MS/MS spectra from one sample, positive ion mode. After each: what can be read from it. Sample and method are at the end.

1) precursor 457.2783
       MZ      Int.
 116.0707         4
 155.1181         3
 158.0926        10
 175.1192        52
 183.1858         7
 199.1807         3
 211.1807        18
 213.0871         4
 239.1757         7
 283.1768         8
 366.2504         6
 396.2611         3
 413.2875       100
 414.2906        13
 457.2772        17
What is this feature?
Precursor loses CO2 to 413.2875. Small ions: 158.0926 C6H12N3O2+. Tentative formulas, best first: C20H37N6O6+, score 0.25. Retention 2.6 min.

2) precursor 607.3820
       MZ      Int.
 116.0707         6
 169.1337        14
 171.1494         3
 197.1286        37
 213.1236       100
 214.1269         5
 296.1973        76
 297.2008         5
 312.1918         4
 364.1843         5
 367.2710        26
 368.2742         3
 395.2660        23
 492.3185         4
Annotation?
Tentatively CC(C)C(NC(=O)C1CCCN1)C(=O)NC(C(=O)NC(C(=O)N1CCCC1C(=O)N1CCCC1C(=O)O)C(C)C)C(C)C or a related isomer (C30H50N6O7, [M+H]+). Likely class: Polypeptides. (p = 0.65). Retention 2.7 min.
Fragment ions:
  116.0707: C5H10NO2+
  169.1337: C9H17N2O+
  197.1286: C10H17N2O2+
  213.1236: C10H17N2O3+
  296.1973: C15H26N3O3+
  364.1843: C13H26N5O7+
  367.2710: C19H35N4O3+
  395.2660: C20H35N4O4+
Possible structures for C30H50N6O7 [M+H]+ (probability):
  0.65 CC(C)C(NC(=O)C1CCCN1)C(=O)NC(C(=O)NC(C(=O)N1CCCC1C(=O)N1CCCC1C(=O)O)C(C)C)C(C)C
  0.04 CC(C)C(N)C(=O)N1CCCC1C(=O)NC(C(=O)NC(C(=O)N1CCCC1C(=O)N1CCCC1C(=O)O)C(C)C)C(C)C (in silico)
  0.31 other

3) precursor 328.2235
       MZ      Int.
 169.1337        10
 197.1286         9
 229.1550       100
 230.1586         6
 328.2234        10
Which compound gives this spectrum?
Tentatively Diprotin B, CC(C)CC(NC(=O)C1CCCN1C(=O)C(N)C(C)C)C(=O)O or a related isomer (C16H29N3O4, [M+H]+). Likely class: Carboxylic acids and derivatives. (p = 0.53). Retention 2.7 min.
Fragment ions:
  169.1337: C9H17N2O+
  197.1286: C10H17N2O2+
  229.1550: C11H21N2O3+ (C5H9NO lost)
  328.2234: C16H30N3O4+ precursor
Possible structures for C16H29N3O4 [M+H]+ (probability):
  0.31 Diprotin B, CC(C)CC(NC(=O)C1CCCN1C(=O)C(N)C(C)C)C(=O)O
  0.31 CCC(C)C(NC(=O)C1CCCN1C(=O)C(N)C(C)C)C(=O)O
  0.38 other

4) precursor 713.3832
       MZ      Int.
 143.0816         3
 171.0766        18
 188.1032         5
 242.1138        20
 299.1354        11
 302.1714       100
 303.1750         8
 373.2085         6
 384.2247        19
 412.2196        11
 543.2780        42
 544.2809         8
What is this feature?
Best ion formula, uncertain: C31H53N8O11+. (p = 0.54). Retention 2.7 min.
Fragment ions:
  171.0766: C7H11N2O3+
  188.1032: C7H14N3O3+
  242.1138: C10H16N3O4+
  384.2247: C17H30N5O5+
  543.2780: C23H39N6O9+

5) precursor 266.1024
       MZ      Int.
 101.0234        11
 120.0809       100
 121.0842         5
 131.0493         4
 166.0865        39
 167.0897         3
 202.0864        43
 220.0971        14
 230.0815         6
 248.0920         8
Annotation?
Likely N-succinyl-phenylalanine, O=C(O)CCC(=O)NC(Cc1ccccc1)C(=O)O (C13H15NO5, [M+H]+). Likely class: Carboxylic acids and derivatives. (p = 0.74). Retention 2.7 min.
Fragment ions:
  101.0234: C4H5O3+ (*C(=O)CCC(=O)O)
  120.0809: C8H10N+ phenylalanine immonium
  166.0865: C9H12NO2+ (*NC(Cc1ccccc1)C(=O)O)
  202.0864: C12H12NO2+ (CH2O2 + H2O lost)
  220.0971: C12H14NO3+ (CH2O2 lost)
  230.0815: C13H12NO3+ (2 H2O lost)
  248.0920: C13H14NO4+ (H2O lost)
Possible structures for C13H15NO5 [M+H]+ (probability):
  0.74 N-succinyl-phenylalanine, O=C(O)CCC(=O)NC(Cc1ccccc1)C(=O)O
  0.26 other

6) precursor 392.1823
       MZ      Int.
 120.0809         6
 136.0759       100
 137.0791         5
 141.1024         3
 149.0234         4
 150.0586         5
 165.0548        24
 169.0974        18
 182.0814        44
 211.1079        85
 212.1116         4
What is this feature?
Ion C19H26N3O6+, likely [M+H]+ of C19H25N3O6; structure open. (p = 0.79). Retention 2.8 min.
Fragment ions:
  120.0809: C8H10N+
  136.0759: C8H10NO+
  165.0548: C9H9O3+
  169.0974: C8H13N2O2+
  182.0814: C9H12NO3+
  211.1079: C10H15N2O3+

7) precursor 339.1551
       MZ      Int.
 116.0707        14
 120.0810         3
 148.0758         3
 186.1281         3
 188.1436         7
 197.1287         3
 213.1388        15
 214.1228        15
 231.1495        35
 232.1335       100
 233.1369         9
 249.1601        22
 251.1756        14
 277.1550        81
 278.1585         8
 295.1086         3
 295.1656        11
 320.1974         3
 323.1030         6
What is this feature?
Best ion formula, uncertain: C16H23N2O6+. This scan alone may not settle the call. (p = 0.74). Retention 2.8 min.
Fragment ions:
  116.0707: C5H10NO2+
  188.1436: C13H18N+
  213.1388: C14H17N2+
  214.1228: C14H16NO+
  231.1495: C14H19N2O+
  232.1335: C14H18NO2+
  249.1601: C14H21N2O2+ (C2H2O4 lost)
  251.1756: C14H23N2O2+ (C2O4 lost)
  277.1550: C15H21N2O3+ (CH2O3 lost)
  295.1656: C15H23N2O4+ (CO2 lost)

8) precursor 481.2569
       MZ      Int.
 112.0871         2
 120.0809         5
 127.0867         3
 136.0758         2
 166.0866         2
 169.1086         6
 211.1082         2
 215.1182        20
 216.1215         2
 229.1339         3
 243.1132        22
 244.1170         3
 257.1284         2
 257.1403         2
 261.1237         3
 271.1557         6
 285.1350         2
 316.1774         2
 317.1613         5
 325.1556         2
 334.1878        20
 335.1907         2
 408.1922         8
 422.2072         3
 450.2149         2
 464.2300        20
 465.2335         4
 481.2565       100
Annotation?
Best ion formula, uncertain: C25H33N6O4+. (p = 0.76). Retention 2.8 min.
Fragment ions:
  112.0871: C5H10N3+
  120.0809: C8H10N+
  127.0867: C6H11N2O+
  136.0758: C8H10NO+
  166.0866: C9H12NO2+
  169.1086: C7H13N4O+
  211.1082: C10H15N2O3+
  215.1182: C13H15N2O+
  229.1339: C14H17N2O+
  243.1132: C14H15N2O2+
  257.1284: C15H17N2O2+
  257.1403: C14H17N4O+
  261.1237: C14H17N2O3+
  271.1557: C15H19N4O+
  285.1350: C15H17N4O2+
  316.1774: C16H22N5O2+
  317.1613: C16H21N4O3+
  325.1556: C19H21N2O3+
  334.1878: C16H24N5O3+
  408.1922: C23H26N3O4+ (C2H7N3 lost)
  422.2072: C24H28N3O4+ (CH5N3 lost)
  450.2149: C24H28N5O4+ (CH5N lost)
  464.2300: C25H30N5O4+ (NH3 lost)
  481.2565: C25H33N6O4+ precursor

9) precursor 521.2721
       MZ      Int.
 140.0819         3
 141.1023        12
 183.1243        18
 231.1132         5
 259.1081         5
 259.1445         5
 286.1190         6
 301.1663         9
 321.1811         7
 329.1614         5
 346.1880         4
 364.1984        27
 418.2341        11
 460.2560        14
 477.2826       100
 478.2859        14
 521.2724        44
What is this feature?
Best ion formula, uncertain: C24H37N6O7+. (p = 0.60). Retention 2.8 min.
Fragment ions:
  141.1023: C7H13N2O+
  183.1243: C8H15N4O+
  231.1132: C13H15N2O2+
  259.1081: C14H15N2O3+
  259.1445: C15H19N2O2+
  286.1190: C15H16N3O3+
  301.1663: C16H21N4O2+
  321.1811: C17H25N2O4+
  329.1614: C17H21N4O3+
  364.1984: C17H26N5O4+
  418.2341: C22H32N3O5+
  460.2560: C23H34N5O5+ (CH3NO2 lost)
  477.2826: C23H37N6O5+ (CO2 lost)
  521.2724: C24H37N6O7+ precursor

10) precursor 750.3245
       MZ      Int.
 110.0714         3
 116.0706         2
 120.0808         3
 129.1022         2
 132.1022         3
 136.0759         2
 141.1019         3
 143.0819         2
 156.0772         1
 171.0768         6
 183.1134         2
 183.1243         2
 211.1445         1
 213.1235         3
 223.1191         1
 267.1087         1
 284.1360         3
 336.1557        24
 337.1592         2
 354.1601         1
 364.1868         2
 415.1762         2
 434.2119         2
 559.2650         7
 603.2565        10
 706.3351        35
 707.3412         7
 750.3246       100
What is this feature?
Precursor loses CO2 to 706.3351. Small ions: 171.0768 C7H11N2O3+, 143.0819 C6H11N2O2+, 136.0759 C8H10NO+, 132.1022 C6H14NO2+, 120.0808 C8H10N+, 110.0714 C5H8N3+. Retention 2.8 min.

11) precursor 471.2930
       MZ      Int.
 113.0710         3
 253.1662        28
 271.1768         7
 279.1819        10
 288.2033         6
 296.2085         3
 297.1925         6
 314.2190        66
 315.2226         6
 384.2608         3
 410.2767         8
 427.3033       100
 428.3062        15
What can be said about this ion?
Precursor loses CO2 to 427.3033. Retention 2.8 min.

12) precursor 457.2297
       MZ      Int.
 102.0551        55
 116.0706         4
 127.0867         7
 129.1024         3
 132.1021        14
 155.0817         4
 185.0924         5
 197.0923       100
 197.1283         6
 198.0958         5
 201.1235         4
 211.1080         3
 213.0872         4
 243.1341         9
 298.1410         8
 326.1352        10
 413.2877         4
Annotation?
Ion C20H33N4O8+, likely [M+H]+ of C20H32N4O8; structure open. (p = 0.86). Retention 2.8 min.
Fragment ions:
  102.0551: C4H8NO2+
  127.0867: C6H11N2O+
  132.1021: C6H14NO2+
  155.0817: C7H11N2O2+
  185.0924: C8H13N2O3+
  197.0923: C9H13N2O3+
  197.1283: C10H17N2O2+
  243.1341: C11H19N2O4+
  298.1410: C13H20N3O5+
  326.1352: C14H20N3O6+

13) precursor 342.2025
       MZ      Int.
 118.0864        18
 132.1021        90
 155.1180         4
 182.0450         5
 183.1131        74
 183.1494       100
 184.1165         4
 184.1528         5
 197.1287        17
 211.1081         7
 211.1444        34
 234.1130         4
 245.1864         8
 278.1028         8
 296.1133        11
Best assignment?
Ion C16H28N3O5+, likely [M+H]+ of C16H27N3O5; structure open. (p = 0.79). Retention 2.8 min.
Fragment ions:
  118.0864: C5H12NO2+
  132.1021: C6H14NO2+
  155.1180: C8H15N2O+
  182.0450: C8H8NO4+
  183.1131: C9H15N2O2+
  183.1494: C10H19N2O+
  197.1287: C10H17N2O2+
  211.1081: C10H15N2O3+
  211.1444: C11H19N2O2+
  245.1864: C12H25N2O3+ (C4H3NO2 lost)

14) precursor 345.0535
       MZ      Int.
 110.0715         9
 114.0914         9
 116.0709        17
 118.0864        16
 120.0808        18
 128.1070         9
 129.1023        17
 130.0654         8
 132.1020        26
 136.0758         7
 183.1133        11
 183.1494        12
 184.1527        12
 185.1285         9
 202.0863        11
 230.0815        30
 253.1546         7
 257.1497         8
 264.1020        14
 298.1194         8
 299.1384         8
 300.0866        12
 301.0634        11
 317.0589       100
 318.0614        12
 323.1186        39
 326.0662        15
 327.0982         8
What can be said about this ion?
Precursor loses CO to 317.0589, CO2 to 301.0634. Small ions: 136.0758 C8H10NO+, 132.1020 C6H14NO2+, 130.0654 C9H8N+, 129.1023 C6H13N2O+, 128.1070 C7H14NO+, 120.0808 C8H10N+, 118.0864 C5H12NO2+, 116.0709 C5H10NO2+, 114.0914 C6H12NO+, 110.0715 C5H8N3+. Often a marker: 120.0808 (phenylalanine immonium); isomers are possible. Retention 2.8 min.

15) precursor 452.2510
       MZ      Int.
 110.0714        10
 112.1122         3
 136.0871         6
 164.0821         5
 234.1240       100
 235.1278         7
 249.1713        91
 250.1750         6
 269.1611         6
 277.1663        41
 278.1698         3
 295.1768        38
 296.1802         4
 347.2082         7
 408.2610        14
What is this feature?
Best ion formula, uncertain: C21H34N5O6+. (p = 0.60). Retention 2.9 min.
Fragment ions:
  110.0714: C5H8N3+
  136.0871: C7H10N3+
  164.0821: C8H10N3O+
  234.1240: C12H16N3O2+
  249.1713: C13H21N4O+
  269.1611: C12H21N4O3+
  277.1663: C14H21N4O2+
  295.1768: C14H23N4O3+
  347.2082: C18H27N4O3+
  408.2610: C20H34N5O4+ (CO2 lost)

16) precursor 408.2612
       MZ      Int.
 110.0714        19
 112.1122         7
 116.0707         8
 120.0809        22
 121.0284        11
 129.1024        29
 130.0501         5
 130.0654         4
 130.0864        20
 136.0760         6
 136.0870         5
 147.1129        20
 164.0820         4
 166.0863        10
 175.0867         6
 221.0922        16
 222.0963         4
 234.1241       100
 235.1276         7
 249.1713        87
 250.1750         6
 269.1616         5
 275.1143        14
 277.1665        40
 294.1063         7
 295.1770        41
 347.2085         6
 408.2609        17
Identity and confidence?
Ion C20H34N5O4+, likely [M+H]+ of C20H33N5O4; structure open. (p = 0.83). Retention 2.9 min.
Fragment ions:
  110.0714: C5H8N3+
  112.1122: C7H14N+
  116.0707: C5H10NO2+
  120.0809: C8H10N+
  121.0284: C7H5O2+
  129.1024: C6H13N2O+
  130.0501: C5H8NO3+
  130.0654: C9H8N+
  130.0864: C6H12NO2+
  136.0760: C8H10NO+
  136.0870: C7H10N3+
  147.1129: C6H15N2O2+
  164.0820: C8H10N3O+
  166.0863: C9H12NO2+
  175.0867: C10H11N2O+
  221.0922: C11H13N2O3+
  234.1241: C12H16N3O2+
  249.1713: C13H21N4O+
  269.1616: C12H21N4O3+
  277.1665: C14H21N4O2+
  295.1770: C14H23N4O3+
  347.2085: C18H27N4O3+ (C2H7NO lost)
  408.2609: C20H34N5O4+ precursor

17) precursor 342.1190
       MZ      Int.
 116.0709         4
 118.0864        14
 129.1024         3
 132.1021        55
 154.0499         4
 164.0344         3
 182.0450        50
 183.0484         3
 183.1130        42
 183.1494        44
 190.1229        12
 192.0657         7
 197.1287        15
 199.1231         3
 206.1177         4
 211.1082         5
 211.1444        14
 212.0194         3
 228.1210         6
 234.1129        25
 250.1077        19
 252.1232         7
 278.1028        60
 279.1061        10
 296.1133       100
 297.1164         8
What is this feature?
Best ion formula, uncertain: C15H20NO8+. This ion alone may not settle the call. (p = 0.53). Retention 2.9 min.
Fragment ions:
  116.0709: C5H10NO2+
  118.0864: C5H12NO2+
  132.1021: C6H14NO2+
  154.0499: C7H8NO3+
  182.0450: C8H8NO4+
  190.1229: C12H16NO+
  192.0657: C10H10NO3+
  206.1177: C12H16NO2+
  234.1129: C13H16NO3+
  250.1077: C13H16NO4+ (C2H4O4 lost)
  252.1232: C13H18NO4+ (C2H2O4 lost)
  278.1028: C14H16NO5+ (CH2O2 + H2O lost)
  296.1133: C14H18NO6+ (CH2O2 lost)

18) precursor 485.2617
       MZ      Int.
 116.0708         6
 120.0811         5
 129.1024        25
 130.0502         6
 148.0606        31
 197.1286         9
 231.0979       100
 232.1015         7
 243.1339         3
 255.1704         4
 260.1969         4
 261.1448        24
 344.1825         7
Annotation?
Ion C22H37N4O8+, likely [M+H]+ of C22H36N4O8; structure open. This scan alone may not settle the call. (p = 0.83). Retention 2.9 min.
Fragment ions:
  116.0708: C5H10NO2+
  120.0811: C8H10N+
  129.1024: C6H13N2O+
  130.0502: C5H8NO3+
  148.0606: C5H10NO4+
  197.1286: C10H17N2O2+
  231.0979: C9H15N2O5+
  260.1969: C12H26N3O3+
  261.1448: C11H21N2O5+
  344.1825: C15H26N3O6+

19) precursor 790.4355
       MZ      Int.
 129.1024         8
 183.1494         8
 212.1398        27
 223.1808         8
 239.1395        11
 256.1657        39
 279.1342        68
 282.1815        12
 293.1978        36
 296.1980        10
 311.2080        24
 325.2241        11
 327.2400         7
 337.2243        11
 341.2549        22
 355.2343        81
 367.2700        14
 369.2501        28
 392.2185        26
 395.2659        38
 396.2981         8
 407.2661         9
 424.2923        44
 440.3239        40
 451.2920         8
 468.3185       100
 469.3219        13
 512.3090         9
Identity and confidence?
Small ions: 129.1024 C6H13N2O+. Retention 3.0 min.

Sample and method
Organism: Mucilaginibacter sp. OK098
Mass spectrometer: Q Exactive
Preparation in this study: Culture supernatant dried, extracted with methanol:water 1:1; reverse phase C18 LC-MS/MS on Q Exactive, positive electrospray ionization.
Run details: material: culture supernatant; method: C18 reverse phase, positive mode, Q Exactive; extract: methanol-water (1:1); strain: Mucilaginibacter sp. OK098; medium: R2A
Project: Populus trees 153 microbial isolates
